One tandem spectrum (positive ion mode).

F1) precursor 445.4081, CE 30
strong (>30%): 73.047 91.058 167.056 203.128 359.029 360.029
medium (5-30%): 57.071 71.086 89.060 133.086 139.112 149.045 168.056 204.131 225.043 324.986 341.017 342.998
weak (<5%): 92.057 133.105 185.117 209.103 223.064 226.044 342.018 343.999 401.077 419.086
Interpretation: Reads as siloxane background ion. (p = 0.95) The spectrum may be mixed. RT = 29.3 min

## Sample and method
Study organism: Reticulitermes speratus
MS platform: Q Exactive
Sample: tissue: King food; organism: Reticulitermes speratus; isolate: KF_MT548
Repository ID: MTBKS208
